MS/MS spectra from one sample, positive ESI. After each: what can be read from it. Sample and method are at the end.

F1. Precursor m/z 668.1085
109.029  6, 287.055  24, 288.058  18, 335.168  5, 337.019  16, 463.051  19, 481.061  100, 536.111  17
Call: Likely formula C27H22O19 ([M+NH4]+, ion C27H26NO19+). Class: Tannins. Estimated probability 0.90. Observed at 3.8 min.
Fragment ions: m/z 109.029 C6H5O2+; m/z 287.055 C15H11O6+; m/z 337.019 C14H9O10+; m/z 463.051 C20H15O13+; m/z 481.061 C20H17O14+

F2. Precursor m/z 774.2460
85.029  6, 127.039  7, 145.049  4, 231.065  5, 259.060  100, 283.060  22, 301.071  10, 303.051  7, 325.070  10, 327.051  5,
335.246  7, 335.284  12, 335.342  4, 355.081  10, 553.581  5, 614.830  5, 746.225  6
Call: Tentative composition C33H44NO20+. Estimated probability 0.80. Observed at 5.2 min.
Fragment ions: m/z 85.029 C4H5O2+; m/z 127.039 C6H7O3+; m/z 145.049 C6H9O4+; m/z 231.065 C13H11O4+; m/z 259.060 C14H11O5+; m/z 283.060 C16H11O5+; m/z 301.071 C16H13O6+; m/z 303.051 C15H11O7+; m/z 325.070 C18H13O6+; m/z 327.051 C17H11O7+; m/z 335.284 C21H37NO2+•; m/z 355.081 C19H15O7+

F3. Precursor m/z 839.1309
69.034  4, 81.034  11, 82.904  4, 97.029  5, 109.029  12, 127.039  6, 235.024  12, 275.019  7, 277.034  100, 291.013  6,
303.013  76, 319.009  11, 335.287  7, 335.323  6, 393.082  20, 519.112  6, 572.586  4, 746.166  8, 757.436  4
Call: Likely formula C38H30O22 ([M+H]+, ion C38H31O22+). Class: Tannins. Estimated probability 0.74. Observed at 5.2 min.
Fragment ions: m/z 69.034 C4H5O+; m/z 81.034 C5H5O+; m/z 97.029 C5H5O2+; m/z 109.029 C6H5O2+; m/z 127.039 C6H7O3+; m/z 235.024 C11H7O6+; m/z 275.019 C13H7O7+; m/z 277.034 C13H9O7+; m/z 291.013 C13H7O8+; m/z 393.082 C18H17O10+; m/z 519.112 C24H23O13+

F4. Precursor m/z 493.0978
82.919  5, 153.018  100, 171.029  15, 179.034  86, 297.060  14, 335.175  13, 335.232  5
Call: [M+H]+ of C22H20O13; a weak lead is O=C(OCC1OC(Oc2cc3ccc(=O)oc3cc2O)C(O)C(O)C1O)c1cc(O)c(O)c(O)c1 or something close to it. Estimated probability 0.51. Observed at 3.7 min.
Fragment ions: m/z 153.018 C7H5O4+; m/z 171.029 C7H7O5+; m/z 179.034 C9H7O4+; m/z 297.060 C13H13O8+
Candidates for C22H20O13 [M+H]+, with the chance of each: 0.19 O=C(OCC1OC(Oc2cc(O)c3c(=O)ccoc3c2)C(O)C(O)C1O)c1cc(O)c(O)c(O)c1; 0.11 O=C(OCC1OC(Oc2cc3ccc(=O)oc3cc2O)C(O)C(O)C1O)c1cc(O)c(O)c(O)c1; 0.70 not listed

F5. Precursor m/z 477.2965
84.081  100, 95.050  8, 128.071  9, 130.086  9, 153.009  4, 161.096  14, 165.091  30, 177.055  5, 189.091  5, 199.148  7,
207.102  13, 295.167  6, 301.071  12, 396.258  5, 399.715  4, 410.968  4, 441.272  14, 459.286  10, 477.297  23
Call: Tentative composition C26H41N2O6+. Estimated probability 0.61. Observed at 4.9 min.
Fragment ions: m/z 84.081 C5H10N+; m/z 95.050 C6H7O+; m/z 128.071 C6H10NO2+; m/z 130.086 C6H12NO2+; m/z 161.096 C11H13O+; m/z 165.091 C10H13O2+; m/z 177.055 C10H9O3+; m/z 189.091 C12H13O2+; m/z 199.148 C15H19+; m/z 207.102 C12H15O3+; m/z 295.167 C15H23N2O4+; m/z 459.286 C26H39N2O5+; m/z 477.297 precursor

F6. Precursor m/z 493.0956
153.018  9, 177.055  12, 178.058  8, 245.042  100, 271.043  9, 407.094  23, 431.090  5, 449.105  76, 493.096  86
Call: Likely formula C20H22O13 ([M+Na]+, ion C20H22NaO13+). Estimated probability 0.90. Observed at 4.2 min.
Fragment ions: m/z 153.018 C7H5O4+; m/z 177.055 C10H9O3+; m/z 245.042 C11H10NaO5+; m/z 271.043 C9H12NaO8+; m/z 407.094 C17H20NaO10+; m/z 449.105 C19H22NaO11+; m/z 493.096 precursor

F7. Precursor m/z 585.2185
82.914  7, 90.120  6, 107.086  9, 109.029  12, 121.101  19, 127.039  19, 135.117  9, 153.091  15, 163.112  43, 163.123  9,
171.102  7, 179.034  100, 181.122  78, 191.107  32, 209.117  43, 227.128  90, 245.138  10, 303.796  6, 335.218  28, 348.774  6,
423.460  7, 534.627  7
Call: Small ions: 163.123 C10H15N2+, 163.112 C11H15O+, 135.117 C10H15+, 127.039 C6H7O3+, 121.101 C9H13+, 109.029 C6H5O2+, 107.086 C8H11+. No confident formula. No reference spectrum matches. Observed at 4.8 min.

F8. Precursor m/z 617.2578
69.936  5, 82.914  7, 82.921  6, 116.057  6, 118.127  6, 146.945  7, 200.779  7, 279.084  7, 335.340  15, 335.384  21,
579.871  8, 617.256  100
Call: Ion formula C32H41O12+; adduct and structure open. This scan alone may not settle the call. Observed at 5.7 min.

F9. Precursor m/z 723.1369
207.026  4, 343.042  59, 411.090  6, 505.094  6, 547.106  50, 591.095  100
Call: Likely formula C29H32O20 ([M+Na]+, ion C29H32NaO20+). This ion alone may not settle the call. Estimated probability 0.80. Observed at 4.1 min.
Fragment ions: m/z 207.026 C8H8NaO5+; m/z 343.042 C15H12NaO8+; m/z 411.090 C16H20NaO11+; m/z 505.094 C21H22NaO13+; m/z 547.106 C23H24NaO14+; m/z 591.095 C24H24NaO16+

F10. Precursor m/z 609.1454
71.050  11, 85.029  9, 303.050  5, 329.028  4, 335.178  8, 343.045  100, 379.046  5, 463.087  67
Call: Likely formula C27H28O16 ([M+H]+, ion C27H29O16+). Estimated probability 0.70. Observed at 4.3 min.
Fragment ions: m/z 71.050 C4H7O+; m/z 85.029 C4H5O2+; m/z 303.050 C15H11O7+; m/z 329.028 C16H9O8+; m/z 343.045 C17H11O8+; m/z 463.087 C21H19O12+

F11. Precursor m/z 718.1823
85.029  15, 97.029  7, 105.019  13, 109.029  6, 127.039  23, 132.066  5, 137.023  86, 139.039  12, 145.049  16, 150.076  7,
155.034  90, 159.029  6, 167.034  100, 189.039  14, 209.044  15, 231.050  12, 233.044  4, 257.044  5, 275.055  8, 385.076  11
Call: Likely formula C29H32O20 ([M+NH4]+, ion C29H36NO20+). Estimated probability 0.86. Observed at 4.1 min.
Fragment ions: m/z 85.029 C4H5O2+; m/z 97.029 C5H5O2+; m/z 105.019 C3H5O4+; m/z 109.029 C6H5O2+; m/z 127.039 C6H7O3+; m/z 137.023 C7H5O3+; m/z 139.039 C7H7O3+; m/z 145.049 C6H9O4+; m/z 150.076 C5H12NO4+; m/z 155.034 C7H7O4+; m/z 159.029 C6H7O5+; m/z 167.034 C8H7O4+; m/z 189.039 C7H9O6+; m/z 209.044 C10H9O5+; m/z 231.050 C9H11O7+; m/z 233.044 C12H9O5+; m/z 257.044 C14H9O5+; m/z 275.055 C14H11O6+; m/z 385.076 C16H17O11+

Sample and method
Organism or sample type: Ricinus communis
Instrument: Orbitrap Fusion
Sample: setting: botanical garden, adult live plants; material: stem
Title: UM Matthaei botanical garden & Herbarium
